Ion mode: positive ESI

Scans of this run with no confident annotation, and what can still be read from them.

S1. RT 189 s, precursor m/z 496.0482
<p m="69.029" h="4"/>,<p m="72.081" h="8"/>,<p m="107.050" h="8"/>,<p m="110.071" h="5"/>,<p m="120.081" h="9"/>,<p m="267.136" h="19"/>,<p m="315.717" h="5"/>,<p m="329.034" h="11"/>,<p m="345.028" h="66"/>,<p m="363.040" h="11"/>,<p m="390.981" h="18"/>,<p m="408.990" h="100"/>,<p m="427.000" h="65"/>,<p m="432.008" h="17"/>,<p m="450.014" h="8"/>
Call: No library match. No formula scored well. Low-mass fragments fit 120.081 C8H10N+, 110.071 C5H8N3+, 107.050 C7H7O+, 72.081 C4H10N+.

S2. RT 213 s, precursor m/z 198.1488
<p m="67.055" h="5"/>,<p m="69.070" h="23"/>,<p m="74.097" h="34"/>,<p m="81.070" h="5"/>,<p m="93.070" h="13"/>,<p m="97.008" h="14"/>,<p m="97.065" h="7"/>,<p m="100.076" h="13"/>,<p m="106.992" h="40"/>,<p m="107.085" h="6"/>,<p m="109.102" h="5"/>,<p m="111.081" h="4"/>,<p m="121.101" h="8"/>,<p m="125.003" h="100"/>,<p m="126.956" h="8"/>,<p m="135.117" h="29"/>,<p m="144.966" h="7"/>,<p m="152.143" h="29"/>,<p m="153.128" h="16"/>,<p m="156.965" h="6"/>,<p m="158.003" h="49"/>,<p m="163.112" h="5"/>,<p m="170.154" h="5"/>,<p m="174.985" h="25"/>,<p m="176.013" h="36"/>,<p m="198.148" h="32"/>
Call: Best ion formula, uncertain: C11H20NO2+. Much of the strong signal is not assigned to this ion.

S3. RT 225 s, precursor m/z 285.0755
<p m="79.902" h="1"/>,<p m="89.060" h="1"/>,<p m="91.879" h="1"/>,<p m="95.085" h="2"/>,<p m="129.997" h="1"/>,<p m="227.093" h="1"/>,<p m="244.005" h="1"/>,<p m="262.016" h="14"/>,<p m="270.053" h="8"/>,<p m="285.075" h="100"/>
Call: Ion C16H13O5+, likely [M+H]+ of C16H12O5; structure open.

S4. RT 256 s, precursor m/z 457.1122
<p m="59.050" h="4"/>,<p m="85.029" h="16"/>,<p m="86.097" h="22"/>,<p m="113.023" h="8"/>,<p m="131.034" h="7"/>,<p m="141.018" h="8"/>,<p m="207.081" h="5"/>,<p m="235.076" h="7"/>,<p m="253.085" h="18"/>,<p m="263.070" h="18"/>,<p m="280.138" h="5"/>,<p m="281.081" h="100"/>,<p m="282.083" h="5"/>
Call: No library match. Candidate ion formulas, none certain: C17H22N4O9P+ (96% of fragment height). Neutral losses: C6H8O6 to 281.081. Low-mass fragments fit 113.023 C5H5O3+, 86.097 C5H12N+, 85.029 C4H5O2+.

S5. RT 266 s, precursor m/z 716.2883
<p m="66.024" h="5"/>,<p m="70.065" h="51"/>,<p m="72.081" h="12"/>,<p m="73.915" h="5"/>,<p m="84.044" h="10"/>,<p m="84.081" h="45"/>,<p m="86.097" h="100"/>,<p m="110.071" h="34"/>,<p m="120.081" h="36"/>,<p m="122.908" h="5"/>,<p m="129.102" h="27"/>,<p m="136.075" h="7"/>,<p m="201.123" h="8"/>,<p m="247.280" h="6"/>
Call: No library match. No formula scored well. Low-mass fragments fit 129.102 C6H13N2O+, 120.081 C8H10N+, 110.071 C5H8N3+, 86.097 C5H12N+, 84.081 C5H10N+, 84.044 C4H6NO+, 72.081 C4H10N+, 70.065 C4H8N+.

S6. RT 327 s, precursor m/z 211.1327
<p m="80.948" h="21"/>,<p m="88.953" h="24"/>,<p m="147.990" h="12"/>,<p m="151.112" h="100"/> "C10H15O+ loss of C2H4O2",<p m="152.116" h="6"/>,<p m="165.128" h="10"/> "C11H17O+ loss of CH2O2",<p m="211.132" h="16"/> "C12H19O3+ precursor"
Call: Ion C12H19O3+, likely [M+H]+ of C12H18O3; structure open. (p = 0.86).
Possible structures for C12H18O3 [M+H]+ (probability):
Jasmonic acid, CCC=CCC1C(=O)CCC1CC(=O)O: 0.21
CCCc1oc(CCC(=O)O)c(C)c1C (in silico): 0.09
something else: 0.70

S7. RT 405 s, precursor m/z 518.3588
<p m="86.096" h="19"/> "C5H12N+",<p m="104.107" h="100"/> "C5H14NO+",<p m="146.982" h="16"/> "C2H5NaO4P+",<p m="313.274" h="5"/> "C19H37O3+",<p m="459.243" h="12"/>,<p m="459.287" h="19"/>,<p m="518.357" h="5"/> "C25H54NNaO6P+ precursor"
Call: Likely the lipid LPC O-17:0 (C25H54NO6P, [M+Na]+). (p = 0.73)

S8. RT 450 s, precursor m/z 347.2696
<p m="57.070" h="11"/> "C4H9+",<p m="61.040" h="38"/>,<p m="67.055" h="29"/> "C5H7+",<p m="69.070" h="9"/> "C5H9+",<p m="79.054" h="8"/> "C6H7+",<p m="80.948" h="35"/>,<p m="81.070" h="36"/> "C6H9+",<p m="84.044" h="8"/> "C4H6NO+",<p m="90.977" h="37"/>,<p m="91.054" h="10"/> "C7H7+",<p m="93.070" h="34"/> "C7H9+",<p m="95.086" h="40"/> "C7H11+",<p m="98.060" h="8"/> "C5H8NO+",<p m="105.070" h="31"/> "C8H9+",<p m="107.085" h="26"/> "C8H11+",<p m="109.101" h="12"/> "C8H13+",<p m="119.086" h="29"/> "C9H11+",<p m="121.101" h="36"/> "C9H13+",<p m="123.117" h="11"/> "C9H15+",<p m="131.085" h="24"/> "C10H11+",<p m="133.101" h="39"/> "C10H13+",<p m="135.117" h="9"/> "C10H15+",<p m="143.086" h="8"/> "C11H11+",<p m="147.117" h="12"/> "C11H15+",<p m="157.101" h="12"/> "C12H13+ loss of C9H22N2O2",<p m="161.132" h="13"/> "C12H17+ loss of C9H18N2O2",<p m="171.117" h="25"/> "C13H15+ loss of C8H20N2O2",<p m="185.133" h="12"/> "C14H17+ loss of C7H18N2O2",<p m="189.164" h="11"/> "C14H21+ loss of C7H14N2O2",<p m="203.180" h="26"/> "C15H23+ loss of C6H12N2O2",<p m="269.227" h="48"/> "C20H29+ loss of CH6N2O2",<p m="286.253" h="7"/> "C20H32N+ loss of CH3NO2",<p m="287.235" h="61"/>,<p m="304.261" h="7"/>,<p m="329.258" h="8"/> "C21H33N2O+ loss of H2O",<p m="330.243" h="100"/> "C21H32NO2+ loss of NH3"
Call: Ion C21H35N2O2+, likely [M+H]+ of C21H34N2O2; structure open. (p = 0.86).
Possible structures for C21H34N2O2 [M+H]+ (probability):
CCCCCC=CCC=CCC=CCC=CCCCC(=O)NC(N)=O (in silico): 0.19
something else: 0.81

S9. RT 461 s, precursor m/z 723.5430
<p m="86.097" h="42"/> "C5H12N+",<p m="146.982" h="29"/> "C2H5NaO4P+",<p m="184.073" h="100"/>,<p m="185.077" h="13"/>,<p m="540.476" h="39"/>,<p m="541.479" h="4"/>,<p m="664.464" h="17"/>
Call: Best ion formula, uncertain: C39H77N2NaO6P+. (p = 0.75)

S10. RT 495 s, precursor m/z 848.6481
<p m="67.055" h="4"/> "C5H7+",<p m="71.086" h="5"/> "C5H11+",<p m="81.070" h="5"/> "C6H9+",<p m="86.097" h="32"/> "C5H12N+",<p m="146.982" h="28"/>,<p m="184.073" h="100"/> "C5H15NO4P+",<p m="185.077" h="5"/>
Call: Ion C50H91NO7P+, likely [M+H]+ of C50H90NO7P; structure open. (p = 0.84)

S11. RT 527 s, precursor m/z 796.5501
<p m="86.097" h="21"/> "C5H12N+",<p m="125.000" h="6"/> "C2H6O4P+",<p m="146.982" h="16"/>,<p m="184.073" h="100"/> "C5H15NO4P+",<p m="185.077" h="5"/>
Call: Ion C44H79NO9P+, likely [M+H]+ of C44H78NO9P; structure open. Class: Glycerophospholipids. (p = 0.79)

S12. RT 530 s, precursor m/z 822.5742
<p m="57.070" h="9"/> "C4H9+",<p m="67.055" h="7"/> "C5H7+",<p m="71.086" h="12"/> "C5H11+",<p m="85.101" h="6"/> "C6H13+",<p m="86.097" h="67"/> "C5H12N+",<p m="95.086" h="8"/> "C7H11+",<p m="146.982" h="100"/> "C2H5NaO4P+",<p m="184.074" h="94"/>,<p m="639.516" h="10"/>
Call: Best ion formula, uncertain: C48H82NNaO6P+. Another ion of the same compound would help confirm this. (p = 0.62)

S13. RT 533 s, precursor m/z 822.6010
<p m="86.096" h="37"/> "C5H12N+",<p m="146.982" h="44"/>,<p m="184.073" h="100"/> "C5H15NO4P+"
Call: Best ion formula, uncertain: C47H85NO8P+.
